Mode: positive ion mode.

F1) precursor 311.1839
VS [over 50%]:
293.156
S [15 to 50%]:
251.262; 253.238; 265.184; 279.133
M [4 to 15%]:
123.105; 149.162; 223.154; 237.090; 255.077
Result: Best ion formula, uncertain: C17H27O5+. This scan alone may not settle the call. Some main peaks are unassigned, so the spectrum may be mixed. Observed at 6.0 min.

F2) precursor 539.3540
VS [over 50%]:
123.080 [C8H11O+]; 181.122 [C11H17O2+]
S [15 to 50%]:
97.065 [C6H9O+]; 99.044 [C5H7O2+]; 149.045 [C5H9O5+]; 157.085 [C8H13O3+]; 215.127 [C11H19O4+]; 300.061; 301.059; 418.036
Result: Best ion formula, uncertain: C28H52NaO8+. This scan alone may not settle the call. Observed at 5.7 min.

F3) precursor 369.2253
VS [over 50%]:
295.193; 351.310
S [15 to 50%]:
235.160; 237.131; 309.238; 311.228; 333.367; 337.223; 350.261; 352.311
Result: Best ion formula, uncertain: C20H33O6+. Some main peaks are unassigned, so the spectrum may be mixed. Observed at 6.3 min.

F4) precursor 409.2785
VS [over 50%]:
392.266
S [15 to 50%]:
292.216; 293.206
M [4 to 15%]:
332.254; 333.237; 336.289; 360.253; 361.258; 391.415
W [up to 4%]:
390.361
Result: Best ion formula, uncertain: C21H37N4O4+. Another ion of the same compound would help confirm this. Some main peaks are unassigned, so the spectrum may be mixed. Observed at 6.3 min.

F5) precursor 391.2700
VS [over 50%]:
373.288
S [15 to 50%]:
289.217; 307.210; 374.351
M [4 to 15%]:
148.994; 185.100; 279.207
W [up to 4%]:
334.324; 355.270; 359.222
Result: Ion formula C21H35N4O3+; adduct and structure open. This scan alone may not settle the call. Some main peaks are unassigned, so the spectrum may be mixed. Observed at 6.2 min.

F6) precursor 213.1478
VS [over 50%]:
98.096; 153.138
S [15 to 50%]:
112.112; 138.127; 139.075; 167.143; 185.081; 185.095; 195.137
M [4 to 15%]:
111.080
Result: Ion C12H21O3+, likely [M+H]+ of C12H20O3; structure open. Observed at 6.1 min.

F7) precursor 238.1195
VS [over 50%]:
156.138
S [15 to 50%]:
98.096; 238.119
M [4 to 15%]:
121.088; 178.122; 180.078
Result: Fragments with one fitting formula: 98.096 C6H12N+. Tentative formulas, best first: C9H21NO4P+ (score 0.23, explains 81%). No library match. Observed at 5.6 min.

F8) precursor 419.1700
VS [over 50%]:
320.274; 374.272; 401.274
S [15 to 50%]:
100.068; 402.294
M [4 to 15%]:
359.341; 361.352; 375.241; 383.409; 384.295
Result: Best ion formula, uncertain: C22H27O8+. Another ion of the same compound would help confirm this. Some main peaks are unassigned, so the spectrum may be mixed. Observed at 6.1 min.

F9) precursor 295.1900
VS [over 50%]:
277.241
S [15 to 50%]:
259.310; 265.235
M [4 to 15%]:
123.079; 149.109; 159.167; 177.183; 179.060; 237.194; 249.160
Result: Ion formula C17H27O4+; adduct and structure open. This scan alone may not settle the call. Some main peaks are unassigned, so the spectrum may be mixed. Observed at 6.6 min.

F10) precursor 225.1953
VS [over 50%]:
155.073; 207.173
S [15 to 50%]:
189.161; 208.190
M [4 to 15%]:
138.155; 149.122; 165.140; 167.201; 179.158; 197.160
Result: Best ion formula, uncertain: C13H25N2O+. This scan alone may not settle the call. Some main peaks are unassigned, so the spectrum may be mixed. Observed at 6.4 min.

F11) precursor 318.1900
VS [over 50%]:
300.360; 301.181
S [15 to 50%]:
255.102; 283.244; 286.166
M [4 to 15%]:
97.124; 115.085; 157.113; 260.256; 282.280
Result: Best ion formula, uncertain: C15H28NO6+. This scan alone may not settle the call. Some main peaks are unassigned, so the spectrum may be mixed. Observed at 6.0 min.

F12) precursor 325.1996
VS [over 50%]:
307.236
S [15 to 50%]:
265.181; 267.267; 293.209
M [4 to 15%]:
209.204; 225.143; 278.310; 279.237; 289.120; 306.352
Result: Ion formula C18H29O5+; adduct and structure open. This scan alone may not settle the call. Some main peaks are unassigned, so the spectrum may be mixed. Observed at 5.8 min.

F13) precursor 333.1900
VS [over 50%]:
315.183 [C17H23N4O2+ (H2O lost)]
S [15 to 50%]:
301.117
M [4 to 15%]:
122.985; 187.188; 249.142; 273.170 [C15H21N4O+ (C2H4O2 lost)]; 275.120; 297.195; 316.196
W [up to 4%]:
287.209
Result: Ion C17H25N4O3+, likely [M+H]+ of C17H24N4O3; structure open. This scan alone may not settle the call. Observed at 6.5 min.
Candidates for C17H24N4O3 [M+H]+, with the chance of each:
  CN(C)c1cc2c(cc1NC(=O)C(C)(C)C)n(C)c(=O)c(=O)n2C, p=0.12
  CC(C)c1cnc2c(c1NC(=O)C(C)(C)C)c(=O)n(C)c(=O)n2C, p=0.06
  CCCc1cnc2c(c1NC(=O)C(C)(C)C)c(=O)n(C)c(=O)n2C, p=0.05
  not listed, p=0.77

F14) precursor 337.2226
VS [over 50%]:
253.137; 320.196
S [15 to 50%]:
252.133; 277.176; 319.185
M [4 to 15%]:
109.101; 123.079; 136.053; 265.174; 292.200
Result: Losses from the precursor: NH3 to 320.196, CH3NO to 292.200. Fragments with one fitting formula: 109.101 C8H13+. Formula: undetermined. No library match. Observed at 6.1 min.

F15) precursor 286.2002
VS [over 50%]:
113.059 [C6H9O2+]; 123.080 [C8H11O+]; 141.054 [C7H9O3+]; 240.167
S [15 to 50%]:
101.059 [C5H9O2+]; 140.107 [C8H14NO+]; 169.122 [C10H17O2+]; 170.117 [C9H16NO2+]; 268.161; 286.198 [C15H28NO4+ (precursor)]
Result: Best ion formula, uncertain: C15H28NO4+. This scan alone may not settle the call. Observed at 5.6 min.

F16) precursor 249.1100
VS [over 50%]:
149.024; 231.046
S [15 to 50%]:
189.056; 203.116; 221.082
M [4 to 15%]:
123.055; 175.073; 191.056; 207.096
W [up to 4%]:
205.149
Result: Ion formula C14H17O4+; adduct and structure open. This scan alone may not settle the call. Observed at 6.0 min.

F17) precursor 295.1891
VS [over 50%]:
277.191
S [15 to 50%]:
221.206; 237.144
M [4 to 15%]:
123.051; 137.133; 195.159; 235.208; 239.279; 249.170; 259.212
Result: Ion formula C17H27O4+; adduct and structure open. This scan alone may not settle the call. Some main peaks are unassigned, so the spectrum may be mixed. Observed at 5.5 min.

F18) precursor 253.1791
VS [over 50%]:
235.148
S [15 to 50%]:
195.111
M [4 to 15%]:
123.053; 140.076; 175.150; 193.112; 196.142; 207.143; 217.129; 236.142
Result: Ion formula C15H25O3+; adduct and structure open. This scan alone may not settle the call. Some main peaks are unassigned, so the spectrum may be mixed. Observed at 6.1 min.

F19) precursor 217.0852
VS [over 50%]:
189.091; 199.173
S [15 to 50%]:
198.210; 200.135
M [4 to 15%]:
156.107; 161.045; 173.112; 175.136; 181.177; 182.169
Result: Best ion formula, uncertain: C13H13O3+. Some main peaks are unassigned, so the spectrum may be mixed. Observed at 5.8 min.

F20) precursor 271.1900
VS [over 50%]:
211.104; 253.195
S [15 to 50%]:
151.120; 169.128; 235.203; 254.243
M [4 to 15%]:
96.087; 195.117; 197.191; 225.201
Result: Best ion formula, uncertain: C15H27O4+. This scan alone may not settle the call. Some main peaks are unassigned, so the spectrum may be mixed. Observed at 6.0 min.

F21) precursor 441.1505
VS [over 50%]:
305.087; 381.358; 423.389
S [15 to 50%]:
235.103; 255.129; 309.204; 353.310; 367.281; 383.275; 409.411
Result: Ion formula C22H26NaO8+; adduct and structure open. This scan alone may not settle the call. Some main peaks are unassigned, so the spectrum may be mixed. Observed at 6.1 min.

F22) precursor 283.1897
VS [over 50%]:
119.049 [C8H7O+]
S [15 to 50%]:
239.175
M [4 to 15%]:
109.101 [C8H13+]; 137.059 [C8H9O2+]; 181.097; 199.107; 219.174 [C15H23O+ (CH2O2 + H2O lost)]; 237.184 [C15H25O2+ (CH2O2 lost)]; 247.168 [C16H23O2+ (2 H2O lost)]; 265.179 [C16H25O3+ (H2O lost)]
Result: Best ion formula, uncertain: C16H27O4+. Observed at 6.4 min.

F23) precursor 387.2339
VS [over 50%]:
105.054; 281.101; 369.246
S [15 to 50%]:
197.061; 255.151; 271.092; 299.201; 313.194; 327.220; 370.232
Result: Fragments with one fitting formula: 105.054 C4H9O3+. Formula: undetermined. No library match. Observed at 6.5 min.

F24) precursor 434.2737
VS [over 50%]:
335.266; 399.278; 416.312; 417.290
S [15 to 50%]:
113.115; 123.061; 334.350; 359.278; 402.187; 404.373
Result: Formula: undetermined. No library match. Observed at 5.9 min.

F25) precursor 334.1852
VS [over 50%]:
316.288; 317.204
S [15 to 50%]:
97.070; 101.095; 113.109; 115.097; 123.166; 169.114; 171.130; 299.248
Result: Ion formula C15H28NO7+; adduct and structure open. This scan alone may not settle the call. Some main peaks are unassigned, so the spectrum may be mixed. Observed at 5.6 min.

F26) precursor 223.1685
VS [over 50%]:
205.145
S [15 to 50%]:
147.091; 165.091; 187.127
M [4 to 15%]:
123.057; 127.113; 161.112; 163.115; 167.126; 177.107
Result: Best ion formula, uncertain: C14H23O2+. This scan alone may not settle the call. Some main peaks are unassigned, so the spectrum may be mixed. Observed at 6.0 min.

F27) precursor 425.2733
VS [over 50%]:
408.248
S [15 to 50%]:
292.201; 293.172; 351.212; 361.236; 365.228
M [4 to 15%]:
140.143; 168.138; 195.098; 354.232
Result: Losses from the precursor: NH3 to 408.248. Tentative formulas, best first: C21H37N4O5+ (score 0.72, explains 92%). Assuming C21H37N4O5+: assigned ions: 408.248 C21H34N3O5+, 292.201 C16H26N3O2+, 195.098 C6H15N2O5+, 168.138 C10H18NO+, 140.143 C9H18N+. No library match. Observed at 6.4 min.

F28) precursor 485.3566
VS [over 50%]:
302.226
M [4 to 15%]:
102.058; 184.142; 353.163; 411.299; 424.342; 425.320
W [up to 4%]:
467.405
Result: Ion formula C26H49N2O6+; adduct and structure open. This scan alone may not settle the call. Some main peaks are unassigned, so the spectrum may be mixed. Observed at 5.5 min.

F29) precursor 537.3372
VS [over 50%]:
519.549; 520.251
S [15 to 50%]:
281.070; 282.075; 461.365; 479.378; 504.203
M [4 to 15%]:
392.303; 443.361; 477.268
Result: Likely siloxane background ion. This scan alone may not settle the call. Observed at 6.4 min.

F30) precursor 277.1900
VS [over 50%]:
259.178 [C16H23N2O+ (H2O lost)]
S [15 to 50%]:
217.202; 219.233
M [4 to 15%]:
123.097; 149.089; 181.167; 203.217; 205.100; 231.148 [C14H19N2O+ (C2H6O lost)]; 235.151
Result: Best ion formula, uncertain: C16H25N2O2+. Observed at 6.6 min.
Candidates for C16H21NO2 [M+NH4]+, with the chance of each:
  Ramelteon, CCC(=O)NCCC1CCc2ccc3c(c21)CCO3, p=0.10
  not listed, p=0.90

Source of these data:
Source: Homo sapiens
Acquired on: LTQ Orbitrap Velos
This injection: treatment: mock infection; time: 36 h; material: primary human airway epithelial cells; method: lipidomics LC-MS/MS positive mode, HSS T3 column, LTQ Orbitrap Velos
Project: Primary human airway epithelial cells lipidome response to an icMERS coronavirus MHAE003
